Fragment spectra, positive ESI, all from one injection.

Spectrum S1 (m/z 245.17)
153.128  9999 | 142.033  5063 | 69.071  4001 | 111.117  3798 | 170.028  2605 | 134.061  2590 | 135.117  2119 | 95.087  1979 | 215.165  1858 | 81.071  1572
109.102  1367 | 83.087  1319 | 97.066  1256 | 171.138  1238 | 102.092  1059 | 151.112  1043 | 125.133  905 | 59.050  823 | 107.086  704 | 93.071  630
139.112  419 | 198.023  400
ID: Fragments with one fitting formula: 153.128 C10H17O+, 125.133 C9H17+, 111.117 C8H15+, 109.102 C8H13+, 102.092 C5H12NO+, 97.066 C6H9O+, 95.087 C7H11+, 83.087 C6H11+, 81.071 C6H9+, 69.071 C5H9+, 59.050 C3H7O+. It comes off at 371 s.

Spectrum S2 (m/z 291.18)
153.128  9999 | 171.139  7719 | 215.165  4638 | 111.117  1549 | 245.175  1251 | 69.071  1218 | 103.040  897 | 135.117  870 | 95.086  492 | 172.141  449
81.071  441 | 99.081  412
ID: Fragments with one fitting formula: 153.128 C10H17O+, 135.117 C10H15+, 111.117 C8H15+, 103.040 C4H7O3+. It comes off at 376 s.

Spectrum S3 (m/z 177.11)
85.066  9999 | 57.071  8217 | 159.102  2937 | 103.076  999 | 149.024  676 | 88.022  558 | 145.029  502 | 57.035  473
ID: Fragments with one fitting formula: 103.076 C5H11O2+. It comes off at 390 s.

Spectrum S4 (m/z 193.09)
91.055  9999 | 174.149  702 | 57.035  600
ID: Not annotated. It comes off at 424 s.

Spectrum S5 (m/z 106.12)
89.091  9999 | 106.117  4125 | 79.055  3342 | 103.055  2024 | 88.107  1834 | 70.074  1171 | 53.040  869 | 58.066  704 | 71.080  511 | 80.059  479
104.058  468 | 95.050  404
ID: Unknown. It comes off at 431 s.

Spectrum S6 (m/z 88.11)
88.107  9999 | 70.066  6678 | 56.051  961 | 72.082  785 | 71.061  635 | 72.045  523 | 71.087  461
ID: No annotation. It comes off at 435 s.

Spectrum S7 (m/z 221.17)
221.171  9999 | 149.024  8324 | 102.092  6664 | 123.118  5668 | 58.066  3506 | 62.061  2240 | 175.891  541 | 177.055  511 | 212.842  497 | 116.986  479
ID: Fragments with one fitting formula: 102.092 C5H12NO+. It comes off at 438 s.

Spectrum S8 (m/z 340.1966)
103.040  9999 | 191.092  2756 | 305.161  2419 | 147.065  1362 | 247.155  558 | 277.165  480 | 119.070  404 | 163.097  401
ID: Fragments with one fitting formula: 103.040 C4H7O3+. It comes off at 474 s.

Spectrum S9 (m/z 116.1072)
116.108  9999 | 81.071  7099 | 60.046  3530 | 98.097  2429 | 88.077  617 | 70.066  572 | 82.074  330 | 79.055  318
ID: Fragments with one fitting formula: 98.097 C6H12N+, 88.077 C4H10NO+. It comes off at 499 s.

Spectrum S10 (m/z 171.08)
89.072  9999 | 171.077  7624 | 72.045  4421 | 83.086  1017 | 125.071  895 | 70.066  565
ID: Fragments with one fitting formula: 83.086 C6H11+. It comes off at 509 s.

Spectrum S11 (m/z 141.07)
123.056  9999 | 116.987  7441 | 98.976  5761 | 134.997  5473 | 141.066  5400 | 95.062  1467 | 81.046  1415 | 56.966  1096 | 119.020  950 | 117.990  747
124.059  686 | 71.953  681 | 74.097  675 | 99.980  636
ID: No confident match or formula. It comes off at 526 s.

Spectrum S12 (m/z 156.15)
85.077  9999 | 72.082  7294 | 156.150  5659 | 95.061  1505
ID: Fragments with one fitting formula: 85.077 C4H9N2+, 72.082 C4H10N+. It comes off at 600 s.

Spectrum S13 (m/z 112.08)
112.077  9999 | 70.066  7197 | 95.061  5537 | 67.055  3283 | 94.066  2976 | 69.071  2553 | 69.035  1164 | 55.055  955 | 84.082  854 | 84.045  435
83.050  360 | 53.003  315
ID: No annotation. It comes off at 619 s.

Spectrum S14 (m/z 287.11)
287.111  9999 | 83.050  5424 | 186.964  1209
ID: Fragments with one fitting formula: 83.050 C5H7O+. It comes off at 626 s.

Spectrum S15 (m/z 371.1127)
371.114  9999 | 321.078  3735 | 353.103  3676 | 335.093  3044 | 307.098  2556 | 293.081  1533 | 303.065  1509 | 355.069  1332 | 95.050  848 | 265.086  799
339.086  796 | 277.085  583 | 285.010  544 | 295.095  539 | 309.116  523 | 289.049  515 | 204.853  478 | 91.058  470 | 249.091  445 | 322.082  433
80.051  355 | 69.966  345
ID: Fragments with one fitting formula: 95.050 C6H7O+. It comes off at 627 s.

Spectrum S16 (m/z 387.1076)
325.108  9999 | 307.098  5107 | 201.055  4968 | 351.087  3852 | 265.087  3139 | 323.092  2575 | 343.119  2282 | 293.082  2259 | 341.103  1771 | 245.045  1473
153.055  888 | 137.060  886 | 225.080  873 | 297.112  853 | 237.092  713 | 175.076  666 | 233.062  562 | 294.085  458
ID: Not annotated. It comes off at 630 s.

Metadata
Species: Sphingomonas_sp
Instrument: Q Exactive
Preparation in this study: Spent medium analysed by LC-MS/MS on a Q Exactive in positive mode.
Strain: URHD0057
Method: Q Exactive, positive mode, LC-MS/MS
Treatment: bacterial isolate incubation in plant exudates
Material: spent medium
Project: Avena isolates exudates uptake
